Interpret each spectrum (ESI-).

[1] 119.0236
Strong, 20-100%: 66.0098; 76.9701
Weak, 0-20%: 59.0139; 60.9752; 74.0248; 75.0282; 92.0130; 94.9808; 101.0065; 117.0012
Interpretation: Fragments with one fitting formula: 74.0248 C2H4NO2-, 59.0139 C2H3O2-. Commonly read as 74.0248 (glycinate), though other structures fit. No formula scored well. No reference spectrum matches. The spectrum may be mixed. Elutes at 4.4 min. CE 40.

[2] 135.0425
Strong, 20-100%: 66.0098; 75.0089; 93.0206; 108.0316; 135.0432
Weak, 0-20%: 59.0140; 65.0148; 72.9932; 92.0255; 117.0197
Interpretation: Ion C4H3N6-, likely [M-H]- of C4H4N6; structure open. Elutes at 4.4 min. CE 40.

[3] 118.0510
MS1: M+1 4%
Strong, 20-100%: 74.0248 [C2H4NO2- glycinate]; 118.0511 [C4H8NO3- (precursor)]
Weak, 0-20%: 72.0092 [C2H2NO2- (C2H6O lost)]
Interpretation: [M-H]- of C4H9NO3, probably threonine, CC(O)C(N)C(=O)O. Elutes at 4.4 min. CE 25.
Ranked candidates for C4H9NO3 [M-H]-: threonine, CC(O)C(N)C(=O)O: 0.80 | 1-amino-1,3-dihydroxybutan-2-one, CC(O)C(=O)C(N)O: 0.04 | not listed: 0.16

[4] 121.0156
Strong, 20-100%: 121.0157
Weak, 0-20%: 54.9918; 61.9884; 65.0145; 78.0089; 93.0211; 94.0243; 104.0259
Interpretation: Ion formula probably C4HN4O-. This scan alone may not settle the call. The spectrum may be mixed. Elutes at 4.6 min. CE 40.

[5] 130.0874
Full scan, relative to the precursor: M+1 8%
Strong, 20-100%: 130.0874 [C6H12NO2- (precursor)]
Weak, 0-20%: 82.0594; 88.0405 [C3H6NO2- (C3H6 lost)]
Interpretation: Ion C6H12NO2-, likely [M-H]- of C6H13NO2; structure open. This scan alone may not settle the call. Elutes at 4.4 min. CE 20.

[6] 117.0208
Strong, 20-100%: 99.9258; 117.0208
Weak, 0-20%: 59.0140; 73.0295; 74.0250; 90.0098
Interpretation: Likely inorganic or metal-containing ion. The spectrum may be mixed. Elutes at 4.6 min. CE 40.

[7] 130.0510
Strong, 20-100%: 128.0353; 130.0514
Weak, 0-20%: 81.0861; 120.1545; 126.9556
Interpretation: Composition C5H8NO3-; not identified further. The spectrum may be mixed. Elutes at 4.6 min. CE 40.

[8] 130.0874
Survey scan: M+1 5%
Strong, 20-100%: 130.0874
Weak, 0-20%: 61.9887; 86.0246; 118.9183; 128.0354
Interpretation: Composition C6H12NO2-; not identified further. Elutes at 4.6 min. CE 20.

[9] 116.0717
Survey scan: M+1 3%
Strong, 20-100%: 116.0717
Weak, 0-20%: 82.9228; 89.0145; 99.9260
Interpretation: Ion formula probably C5H10NO2-. Elutes at 4.6 min. CE 30.

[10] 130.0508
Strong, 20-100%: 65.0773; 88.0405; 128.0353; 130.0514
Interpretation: Composition C5H8NO3-; not identified further. The spectrum may be mixed. Elutes at 4.4 min. CE 40.

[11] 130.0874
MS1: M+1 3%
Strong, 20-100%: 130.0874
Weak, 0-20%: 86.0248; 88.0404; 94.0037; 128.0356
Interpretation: Ion C6H12NO2-, likely [M-H]- of C6H13NO2; structure open. Elutes at 4.5 min. CE 20.

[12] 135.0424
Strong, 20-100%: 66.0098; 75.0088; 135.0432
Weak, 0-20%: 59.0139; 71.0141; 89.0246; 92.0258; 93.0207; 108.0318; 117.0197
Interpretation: Ion C4H3N6-, likely [M-H]- of C4H4N6; structure open. The spectrum may be mixed. Elutes at 4.6 min. CE 40.

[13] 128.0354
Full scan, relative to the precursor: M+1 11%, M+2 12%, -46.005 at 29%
Strong, 20-100%: 128.0354 [C5H6NO3- (precursor)]
Weak, 0-20%: 59.0140 [C2H3O2- (C3H3NO lost)]; 122.0668
Interpretation: Composition C5H6NO3-; not identified further. This scan alone may not settle the call. Elutes at 4.5 min. CE 20.

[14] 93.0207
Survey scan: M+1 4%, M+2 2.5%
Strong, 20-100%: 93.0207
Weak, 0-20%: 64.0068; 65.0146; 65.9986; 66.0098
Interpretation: Ion C3HN4-, likely [M-H]- of C3H2N4; structure open. Elutes at 4.5 min. CE 40.

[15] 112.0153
Strong, 20-100%: 68.0018 [C2N2O-•]; 112.0157 [C3H2N3O2- (precursor)]
Weak, 0-20%: 68.9957
Interpretation: Ion C3H2N3O2-, likely [M-H]- of C3H3N3O2; structure open. The spectrum may be mixed. Elutes at 4.5 min. CE 40.

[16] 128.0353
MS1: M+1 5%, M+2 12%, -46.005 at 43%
Strong, 20-100%: 128.0353 [C5H6NO3- (precursor)]
Weak, 0-20%: 52.9616; 59.0137 [C2H3O2- (C3H3NO lost)]
Interpretation: Composition C5H6NO3-; not identified further. This scan alone may not settle the call. Elutes at 4.4 min. CE 20.

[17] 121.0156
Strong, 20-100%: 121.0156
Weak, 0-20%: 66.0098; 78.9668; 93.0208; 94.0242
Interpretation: Ion formula probably C4HN4O-. This scan alone may not settle the call. The spectrum may be mixed. Elutes at 4.4 min. CE 40.

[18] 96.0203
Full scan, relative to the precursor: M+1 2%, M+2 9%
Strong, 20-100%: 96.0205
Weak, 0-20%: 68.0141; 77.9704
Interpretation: Ion formula probably C3H2N3O-. Elutes at 4.5 min. CE 40.

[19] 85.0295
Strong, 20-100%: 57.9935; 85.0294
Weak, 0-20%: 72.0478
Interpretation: Composition C4H5O2-; not identified further. This scan alone may not settle the call. The spectrum may be mixed. Elutes at 4.4 min. CE 10.

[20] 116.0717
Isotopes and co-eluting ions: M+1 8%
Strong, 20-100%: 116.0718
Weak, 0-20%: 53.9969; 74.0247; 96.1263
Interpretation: Ion C5H10NO2-, likely [M-H]- of C5H11NO2; structure open. Elutes at 4.4 min. CE 30.

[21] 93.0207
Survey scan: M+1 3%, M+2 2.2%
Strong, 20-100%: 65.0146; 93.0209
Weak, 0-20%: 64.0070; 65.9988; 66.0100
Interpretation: Ion C3HN4-, likely [M-H]- of C3H2N4; structure open. Elutes at 4.4 min. CE 40.

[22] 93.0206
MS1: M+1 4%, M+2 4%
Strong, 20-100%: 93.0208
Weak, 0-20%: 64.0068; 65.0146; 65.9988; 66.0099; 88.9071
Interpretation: Ion C3HN4-, likely [M-H]- of C3H2N4; structure open. Elutes at 4.6 min. CE 40.

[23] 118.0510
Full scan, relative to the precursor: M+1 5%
Strong, 20-100%: 74.0248 [C2H4NO2- glycinate]; 118.0510 [C4H8NO3- (precursor)]
Weak, 0-20%: 72.0091 [C2H2NO2- (C2H6O lost)]
Interpretation: [M-H]- of C4H9NO3, probably threonine, CC(O)C(N)C(=O)O. Elutes at 4.4 min. CE 25.
Ranked candidates for C4H9NO3 [M-H]-: threonine, CC(O)C(N)C(=O)O: 0.80 | 1-amino-1,3-dihydroxybutan-2-one, CC(O)C(=O)C(N)O: 0.04 | not listed: 0.16

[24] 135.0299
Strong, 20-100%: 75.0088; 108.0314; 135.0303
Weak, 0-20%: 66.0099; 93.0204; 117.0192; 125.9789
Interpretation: Composition C4H7O5-; not identified further. The spectrum may be mixed. Elutes at 4.4 min. CE 10.

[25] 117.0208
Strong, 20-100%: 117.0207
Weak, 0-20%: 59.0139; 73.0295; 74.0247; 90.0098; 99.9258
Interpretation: Likely inorganic or metal-containing ion. This scan alone may not settle the call. The spectrum may be mixed. Elutes at 4.4 min. CE 40.

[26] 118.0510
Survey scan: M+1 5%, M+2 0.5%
Strong, 20-100%: 74.0248 [C2H4NO2- glycinate]; 118.0510 [C4H8NO3- (precursor)]
Weak, 0-20%: 72.0092 [C2H2NO2- (C2H6O lost)]; 90.0098
Interpretation: [M-H]- of C4H9NO3, probably threonine, CC(O)C(N)C(=O)O. Elutes at 4.6 min. CE 25.
Ranked candidates for C4H9NO3 [M-H]-: threonine, CC(O)C(N)C(=O)O: 0.80 | 1-amino-1,3-dihydroxybutan-2-one, CC(O)C(=O)C(N)O: 0.04 | not listed: 0.16

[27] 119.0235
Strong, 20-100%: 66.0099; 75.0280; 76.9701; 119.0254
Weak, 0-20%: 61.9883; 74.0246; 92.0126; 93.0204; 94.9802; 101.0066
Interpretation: Fragments with one fitting formula: 74.0246 C2H4NO2-. No formula scored well. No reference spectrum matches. The spectrum may be mixed. Elutes at 4.6 min. CE 40.

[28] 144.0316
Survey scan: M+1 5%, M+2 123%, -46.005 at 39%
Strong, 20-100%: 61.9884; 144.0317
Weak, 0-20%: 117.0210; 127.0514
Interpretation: Ion formula probably C6H2N5-. Some main peaks are unassigned, so the spectrum may be mixed. Elutes at 4.6 min. CE 40.

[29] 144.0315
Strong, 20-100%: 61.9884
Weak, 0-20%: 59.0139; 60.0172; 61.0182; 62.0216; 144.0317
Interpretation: Ion formula probably C6H2N5-. Some main peaks are unassigned, so the spectrum may be mixed. The spectrum may be mixed. Elutes at 4.4 min. CE 40.

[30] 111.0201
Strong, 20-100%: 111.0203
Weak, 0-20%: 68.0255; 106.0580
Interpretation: Composition C4H3N2O2-; not identified further. Another ion of the same compound would help confirm this. Elutes at 4.4 min. CE 30.

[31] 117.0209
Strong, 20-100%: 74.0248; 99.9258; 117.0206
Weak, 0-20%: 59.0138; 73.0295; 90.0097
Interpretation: Likely inorganic or metal-containing ion. This scan alone may not settle the call. The spectrum may be mixed. Elutes at 4.5 min. CE 40.

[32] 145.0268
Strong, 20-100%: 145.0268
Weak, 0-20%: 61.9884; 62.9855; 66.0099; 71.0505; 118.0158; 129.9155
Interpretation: Composition C5HN6-; not identified further. Elutes at 4.4 min. CE 40.

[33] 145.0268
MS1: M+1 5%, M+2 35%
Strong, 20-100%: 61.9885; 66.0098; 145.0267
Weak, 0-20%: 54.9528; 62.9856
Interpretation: Ion formula probably C5HN6-. This scan alone may not settle the call. Elutes at 4.5 min. CE 40.

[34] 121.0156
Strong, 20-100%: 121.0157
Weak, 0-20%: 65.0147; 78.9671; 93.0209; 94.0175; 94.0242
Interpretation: Ion formula probably C4HN4O-. This scan alone may not settle the call. The spectrum may be mixed. Elutes at 4.4 min. CE 40.

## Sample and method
MS platform: Thermo Orbitrap Exploris 120
Sample: run type: pooled QC; material: Tumor cells; chromatography: HILIC; Atlantis Premier BEH Z-HILIC Column (2.1 × 100 mm, 1.7 μm)
Project: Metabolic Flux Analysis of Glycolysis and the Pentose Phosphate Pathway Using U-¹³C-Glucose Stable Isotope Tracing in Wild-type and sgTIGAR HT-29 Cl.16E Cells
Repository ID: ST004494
